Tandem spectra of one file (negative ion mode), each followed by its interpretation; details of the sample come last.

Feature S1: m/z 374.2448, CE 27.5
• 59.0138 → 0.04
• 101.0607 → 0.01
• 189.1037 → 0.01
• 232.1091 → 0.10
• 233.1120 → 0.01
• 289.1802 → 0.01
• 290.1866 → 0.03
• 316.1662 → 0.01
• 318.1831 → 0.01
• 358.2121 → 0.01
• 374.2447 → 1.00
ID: C21H32N3O3-; most likely C21H33N3O3 as [M-H]-. No structure assigned. Confidence 0.80.
Possible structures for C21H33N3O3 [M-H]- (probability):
- CC(C)(C)C(=O)Nc1cc(NC(=O)C(C)(C)C)cc(NC(=O)C(C)(C)C)c1 (0.47)
- CC(C)(C)C(=O)Nc1ccc(NC(=O)C(C)(C)C)c(NC(=O)C(C)(C)C)c1 (0.04)
- N-[3,5-bis(2-methylbutanoylamino)phenyl]-2-methylbutanamide, CCC(C)C(=O)Nc1cc(NC(=O)C(C)CC)cc(NC(=O)C(C)CC)c1 (0.04)
- something else (0.45)
Peak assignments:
- 59.0138 = C2H3O2-
- 101.0607 = C5H9O2-
- 189.1037 = C11H13N2O-
- 232.1091 = C12H14N3O2-
- 289.1802 = C16H23N3O2-•
- 316.1662 = C17H22N3O3- (loss of C4H10)
- 318.1831 = C17H24N3O3- (loss of C4H8)
- 374.2447 = C21H32N3O3- precursor

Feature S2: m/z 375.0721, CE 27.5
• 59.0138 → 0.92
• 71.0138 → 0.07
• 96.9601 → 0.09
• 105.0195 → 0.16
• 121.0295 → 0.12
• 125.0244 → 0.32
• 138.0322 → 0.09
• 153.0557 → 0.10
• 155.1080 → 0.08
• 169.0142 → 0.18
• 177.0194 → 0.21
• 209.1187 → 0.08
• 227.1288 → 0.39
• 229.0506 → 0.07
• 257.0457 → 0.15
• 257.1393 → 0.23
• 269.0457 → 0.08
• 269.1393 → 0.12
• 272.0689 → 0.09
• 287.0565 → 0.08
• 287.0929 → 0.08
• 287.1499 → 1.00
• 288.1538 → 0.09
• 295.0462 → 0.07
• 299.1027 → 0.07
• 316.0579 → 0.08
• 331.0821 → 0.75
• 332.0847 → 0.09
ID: Best ion formula, uncertain: C18H15O9-. Confidence 0.85.
Peak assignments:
- 59.0138 = C2H3O2-
- 71.0138 = C3H3O2-
- 105.0195 = C3H5O4-
- 121.0295 = C7H5O2-
- 125.0244 = C6H5O3-
- 153.0557 = C8H9O3-
- 169.0142 = C7H5O5-
- 177.0194 = C9H5O4-
- 229.0506 = C13H9O4-
- 257.0457 = C14H9O5-
- 269.0457 = C15H9O5-
- 287.0565 = C15H11O6- (loss of C3H4O3)
- 287.0929 = C16H15O5- (loss of C2O4)
- 295.0462 = C13H11O8- (loss of C5H4O)
- 331.0821 = C17H15O7- (loss of CO2)

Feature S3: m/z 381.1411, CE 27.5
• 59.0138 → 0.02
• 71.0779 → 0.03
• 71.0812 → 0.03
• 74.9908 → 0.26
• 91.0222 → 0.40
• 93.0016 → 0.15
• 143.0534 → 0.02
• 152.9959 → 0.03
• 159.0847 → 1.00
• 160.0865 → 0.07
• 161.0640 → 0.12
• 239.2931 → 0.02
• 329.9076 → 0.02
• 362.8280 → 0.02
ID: Formula candidates: C19H26ClN2O2S- 0.16; C16H29O6S2- 0.10. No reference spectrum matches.

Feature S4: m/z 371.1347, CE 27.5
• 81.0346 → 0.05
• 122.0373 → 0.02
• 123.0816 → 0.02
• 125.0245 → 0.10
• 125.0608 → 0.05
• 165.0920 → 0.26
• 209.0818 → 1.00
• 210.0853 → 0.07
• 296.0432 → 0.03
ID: [M-H]- of C17H24O9; a weak lead is 1-[(3-methylbutanoyl)phloroglucinyl]-glucopyranoside, CC(C)CC(=O)c1c(O)cc(O)cc1OC1OC(CO)C(O)C(O)C1O or something close to it. Class: Organooxygen compounds. Confidence 0.51.
Possible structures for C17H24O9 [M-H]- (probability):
- 1-[(pentanoyl)-phloroglucinyl]-glucopyranoside, CCCCC(=O)c1c(O)cc(O)cc1OC1OC(CO)C(O)C(O)C1O (0.06)
- 1-[(3-methylbutanoyl)phloroglucinyl]-glucopyranoside, CC(C)CC(=O)c1c(O)cc(O)cc1OC1OC(CO)C(O)C(O)C1O (0.04)
- something else (0.90)
Peak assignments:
- 81.0346 = C5H5O-
- 125.0245 = C6H5O3-
- 125.0608 = C7H9O2-
- 165.0920 = C10H13O2-
- 209.0818 = C11H13O4-

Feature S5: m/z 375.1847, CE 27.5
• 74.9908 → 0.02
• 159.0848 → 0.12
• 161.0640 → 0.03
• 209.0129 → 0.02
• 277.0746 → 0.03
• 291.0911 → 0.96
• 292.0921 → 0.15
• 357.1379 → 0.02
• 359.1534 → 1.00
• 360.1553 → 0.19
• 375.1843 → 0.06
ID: Formula candidates: C18H31O6S- 0.35; C21H28ClN2O2- 0.17. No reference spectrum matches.

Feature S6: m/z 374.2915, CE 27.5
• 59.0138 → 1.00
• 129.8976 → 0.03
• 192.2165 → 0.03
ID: C20H40NO5-; most likely C20H41NO5 as [M-H]-. No structure assigned. Confidence 0.71.
Peak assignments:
- 59.0138 = C2H3O2-

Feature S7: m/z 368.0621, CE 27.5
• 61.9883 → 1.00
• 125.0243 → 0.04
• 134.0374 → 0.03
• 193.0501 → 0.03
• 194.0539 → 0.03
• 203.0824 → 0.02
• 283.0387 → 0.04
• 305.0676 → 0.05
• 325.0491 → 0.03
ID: Formula candidates: C16H13ClF2N3O3- 0.10. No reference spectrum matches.

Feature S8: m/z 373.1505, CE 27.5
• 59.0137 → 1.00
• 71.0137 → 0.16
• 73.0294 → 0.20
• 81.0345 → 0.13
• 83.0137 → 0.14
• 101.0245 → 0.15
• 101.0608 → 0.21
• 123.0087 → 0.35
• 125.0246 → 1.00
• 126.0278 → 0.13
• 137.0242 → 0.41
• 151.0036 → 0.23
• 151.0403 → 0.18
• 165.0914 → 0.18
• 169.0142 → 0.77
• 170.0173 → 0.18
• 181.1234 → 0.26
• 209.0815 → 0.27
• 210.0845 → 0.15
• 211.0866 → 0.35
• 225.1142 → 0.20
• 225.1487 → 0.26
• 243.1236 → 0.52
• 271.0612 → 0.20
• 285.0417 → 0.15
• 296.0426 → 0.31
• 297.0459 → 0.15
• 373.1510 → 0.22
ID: C17H25O9-; most likely C17H26O9 as [M-H]-. No structure assigned. Confidence 0.72.
Peak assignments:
- 59.0137 = C2H3O2-
- 71.0137 = C3H3O2-
- 73.0294 = C3H5O2-
- 81.0345 = C5H5O-
- 83.0137 = C4H3O2-
- 101.0245 = C4H5O3-
- 101.0608 = C5H9O2-
- 125.0246 = C6H5O3-
- 137.0242 = C7H5O3-
- 151.0403 = C8H7O3-
- 165.0914 = C10H13O2-
- 169.0142 = C7H5O5-
- 181.1234 = C11H17O2-
- 209.0815 = C11H13O4-
- 225.1142 = C12H17O4-
- 243.1236 = C12H19O5-
- 271.0612 = C15H11O5-
- 373.1510 = C17H25O9- precursor

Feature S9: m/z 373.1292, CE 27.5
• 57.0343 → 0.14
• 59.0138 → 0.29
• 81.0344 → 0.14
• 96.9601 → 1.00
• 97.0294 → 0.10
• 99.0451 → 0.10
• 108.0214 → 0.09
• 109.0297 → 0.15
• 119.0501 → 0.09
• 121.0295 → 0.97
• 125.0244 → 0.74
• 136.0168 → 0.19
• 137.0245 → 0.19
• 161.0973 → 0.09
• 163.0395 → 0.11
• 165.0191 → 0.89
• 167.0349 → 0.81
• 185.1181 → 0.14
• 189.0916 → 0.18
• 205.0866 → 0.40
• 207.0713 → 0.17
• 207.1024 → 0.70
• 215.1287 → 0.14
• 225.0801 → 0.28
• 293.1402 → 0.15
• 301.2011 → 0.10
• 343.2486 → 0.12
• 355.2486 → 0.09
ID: Best ion formula, uncertain: C20H21O7-. Confidence 0.75.
Peak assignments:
- 57.0343 = C3H5O-
- 59.0138 = C2H3O2-
- 81.0344 = C5H5O-
- 97.0294 = C5H5O2-
- 99.0451 = C5H7O2-
- 109.0297 = C6H5O2-
- 119.0501 = C8H7O-
- 121.0295 = C7H5O2-
- 125.0244 = C6H5O3-
- 136.0168 = C7H4O3-•
- 137.0245 = C7H5O3-
- 161.0973 = C11H13O-
- 163.0395 = C9H7O3-
- 165.0191 = C8H5O4-
- 167.0349 = C8H7O4-
- 189.0916 = C12H13O2-
- 205.0866 = C12H13O3-
- 207.1024 = C12H15O3-

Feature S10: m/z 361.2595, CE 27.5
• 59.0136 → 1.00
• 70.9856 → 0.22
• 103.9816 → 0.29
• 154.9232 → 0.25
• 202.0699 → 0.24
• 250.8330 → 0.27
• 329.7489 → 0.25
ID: Best ion formula, uncertain: C19H37O6-. Some main peaks are unassigned, so the spectrum may be mixed.

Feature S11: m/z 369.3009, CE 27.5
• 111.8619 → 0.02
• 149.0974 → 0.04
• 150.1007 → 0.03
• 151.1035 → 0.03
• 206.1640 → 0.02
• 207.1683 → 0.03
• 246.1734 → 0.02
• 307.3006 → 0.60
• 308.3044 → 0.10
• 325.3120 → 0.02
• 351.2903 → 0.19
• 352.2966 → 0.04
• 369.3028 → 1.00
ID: Likely Docosanedioate, O=C(O)CCCCCCCCCCCCCCCCCCCCC(=O)O or a close isomer (C22H42O4, [M-H]-). Class: Fatty Acyls. Confidence 0.73.
Possible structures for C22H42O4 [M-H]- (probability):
- Docosanedioate, O=C(O)CCCCCCCCCCCCCCCCCCCCC(=O)O (0.73)
- something else (0.27)
Peak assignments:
- 149.0974 = C10H13O-
- 307.3006 = C21H39O- (loss of CH2O3)
- 325.3120 = C21H41O2- (loss of CO2)
- 351.2903 = C22H39O3- (loss of H2O)
- 369.3028 = C22H41O4- precursor

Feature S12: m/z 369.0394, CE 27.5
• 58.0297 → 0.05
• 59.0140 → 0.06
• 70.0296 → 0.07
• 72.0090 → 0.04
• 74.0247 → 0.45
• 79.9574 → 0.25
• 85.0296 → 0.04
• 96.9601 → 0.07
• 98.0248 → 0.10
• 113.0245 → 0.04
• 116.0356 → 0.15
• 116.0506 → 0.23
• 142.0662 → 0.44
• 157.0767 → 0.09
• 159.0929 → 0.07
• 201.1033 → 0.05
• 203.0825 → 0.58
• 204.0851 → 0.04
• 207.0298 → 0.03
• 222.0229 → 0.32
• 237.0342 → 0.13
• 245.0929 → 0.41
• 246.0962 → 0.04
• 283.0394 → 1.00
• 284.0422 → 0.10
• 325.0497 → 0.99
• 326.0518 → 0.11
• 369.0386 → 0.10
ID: Best ion formula, uncertain: C14H13N2O8S-. Confidence 0.57.
Peak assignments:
- 58.0297 = C2H4NO-
- 59.0140 = C2H3O2-
- 70.0296 = C3H4NO-
- 72.0090 = C2H2NO2-
- 74.0247 = C2H4NO2-
- 85.0296 = C4H5O2-
- 96.9601 = HO4S-
- 98.0248 = C4H4NO2-
- 113.0245 = C5H5O3-
- 116.0356 = C4H6NO3-
- 116.0506 = C8H6N-
- 142.0662 = C10H8N-
- 157.0767 = C10H9N2-
- 159.0929 = C10H11N2-
- 201.1033 = C12H13N2O-
- 203.0825 = C11H11N2O2-
- 222.0229 = C10H8NO3S-
- 237.0342 = C10H9N2O3S-
- 245.0929 = C13H13N2O3-
- 283.0394 = C11H11N2O5S- (loss of C3H2O3)
- 325.0497 = C13H13N2O6S- (loss of CO2)
- 369.0386 = C14H13N2O8S- precursor

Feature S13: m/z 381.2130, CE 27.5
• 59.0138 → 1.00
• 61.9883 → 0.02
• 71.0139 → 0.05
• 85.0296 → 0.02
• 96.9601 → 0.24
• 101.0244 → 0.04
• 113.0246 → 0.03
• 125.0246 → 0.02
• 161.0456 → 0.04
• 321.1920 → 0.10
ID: Best ion formula, uncertain: C17H33O9-. Confidence 0.77.
Peak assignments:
- 59.0138 = C2H3O2-
- 71.0139 = C3H3O2-
- 101.0244 = C4H5O3-
- 321.1920 = C15H29O7- (loss of C2H4O2)

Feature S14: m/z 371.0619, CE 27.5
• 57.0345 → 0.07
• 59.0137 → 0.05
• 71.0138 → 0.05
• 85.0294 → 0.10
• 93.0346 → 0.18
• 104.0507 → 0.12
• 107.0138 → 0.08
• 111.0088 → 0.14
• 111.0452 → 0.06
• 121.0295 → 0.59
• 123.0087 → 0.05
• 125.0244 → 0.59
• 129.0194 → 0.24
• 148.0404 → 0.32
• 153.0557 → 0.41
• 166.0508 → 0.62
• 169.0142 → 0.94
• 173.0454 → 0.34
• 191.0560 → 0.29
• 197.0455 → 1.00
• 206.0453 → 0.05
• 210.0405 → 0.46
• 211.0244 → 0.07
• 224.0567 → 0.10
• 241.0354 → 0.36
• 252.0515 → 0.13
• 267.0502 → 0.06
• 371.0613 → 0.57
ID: C15H15O11-; most likely C15H16O11 as [M-H]-. No structure assigned. Confidence 0.71.
Peak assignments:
- 57.0345 = C3H5O-
- 59.0137 = C2H3O2-
- 71.0138 = C3H3O2-
- 85.0294 = C4H5O2-
- 93.0346 = C6H5O-
- 111.0088 = C5H3O3-
- 111.0452 = C6H7O2-
- 121.0295 = C7H5O2-
- 125.0244 = C6H5O3-
- 129.0194 = C5H5O4-
- 153.0557 = C8H9O3-
- 169.0142 = C7H5O5-
- 173.0454 = C7H9O5-
- 191.0560 = C7H11O6-
- 197.0455 = C9H9O5-
- 211.0244 = C9H7O6-
- 241.0354 = C10H9O7-
- 371.0613 = C15H15O11- precursor

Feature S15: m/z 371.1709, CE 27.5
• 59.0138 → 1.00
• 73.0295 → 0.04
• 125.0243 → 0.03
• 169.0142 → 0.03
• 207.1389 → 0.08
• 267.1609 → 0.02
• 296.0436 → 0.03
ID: C18H27O8-; most likely C18H28O8 as [M-H]-. No structure assigned. Confidence 0.80.
Peak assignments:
- 59.0138 = C2H3O2-
- 207.1389 = C13H19O2-

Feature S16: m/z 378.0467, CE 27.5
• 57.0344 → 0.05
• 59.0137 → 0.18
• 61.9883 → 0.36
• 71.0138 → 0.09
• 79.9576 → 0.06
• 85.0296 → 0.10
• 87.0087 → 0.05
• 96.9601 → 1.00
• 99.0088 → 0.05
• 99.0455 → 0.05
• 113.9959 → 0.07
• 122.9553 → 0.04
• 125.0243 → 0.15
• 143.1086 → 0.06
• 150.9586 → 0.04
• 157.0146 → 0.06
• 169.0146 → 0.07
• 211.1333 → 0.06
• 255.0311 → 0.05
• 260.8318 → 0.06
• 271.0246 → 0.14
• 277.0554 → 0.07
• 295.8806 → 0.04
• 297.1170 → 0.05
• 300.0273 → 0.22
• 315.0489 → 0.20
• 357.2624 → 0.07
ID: Small ions: 157.0146 C6H5O5-, 125.0243 C6H5O3-, 99.0088 C4H3O3-, 87.0087 C3H3O3-, 85.0296 C4H5O2-, 71.0138 C3H3O2-, 59.0137 C2H3O2-. No formula scored well. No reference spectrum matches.

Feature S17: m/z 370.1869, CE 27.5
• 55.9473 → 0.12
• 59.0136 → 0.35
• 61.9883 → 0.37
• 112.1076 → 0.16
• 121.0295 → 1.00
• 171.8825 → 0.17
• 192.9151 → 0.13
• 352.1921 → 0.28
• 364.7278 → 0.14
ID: Best ion formula, uncertain: C18H28NO7-. Confidence 0.74.
Peak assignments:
- 59.0136 = C2H3O2-
- 121.0295 = C7H5O2-

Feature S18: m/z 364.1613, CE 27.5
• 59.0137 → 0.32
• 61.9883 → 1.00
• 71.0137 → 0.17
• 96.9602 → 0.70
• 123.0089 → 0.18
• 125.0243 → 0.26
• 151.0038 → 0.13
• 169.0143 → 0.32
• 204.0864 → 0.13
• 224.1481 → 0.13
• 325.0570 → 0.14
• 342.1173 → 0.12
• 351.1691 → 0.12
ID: Best ion formula, uncertain: C15H26NO9-. Confidence 0.58.
Peak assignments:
- 59.0137 = C2H3O2-
- 71.0137 = C3H3O2-
- 125.0243 = C6H5O3-
- 169.0143 = C7H5O5-

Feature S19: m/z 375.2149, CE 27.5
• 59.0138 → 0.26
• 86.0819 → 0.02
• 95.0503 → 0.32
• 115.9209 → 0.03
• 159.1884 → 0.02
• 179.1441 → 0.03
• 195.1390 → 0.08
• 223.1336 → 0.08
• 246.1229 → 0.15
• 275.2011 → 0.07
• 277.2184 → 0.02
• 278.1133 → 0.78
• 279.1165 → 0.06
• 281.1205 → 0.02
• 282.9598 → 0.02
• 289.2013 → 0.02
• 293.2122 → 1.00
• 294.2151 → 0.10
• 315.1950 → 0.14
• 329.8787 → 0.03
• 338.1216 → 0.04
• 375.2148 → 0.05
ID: Neutral losses: C2H4O2 to 315.1950. Small ions: 95.0503 C6H7O-, 59.0138 C2H3O2-. No formula scored well. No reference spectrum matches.

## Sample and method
Study organism: Calliandra haematocephala
MS platform: Q Exactive
Project: Reference metabolome of Calliandra haematocephala, several tissues, redundant spectra removed
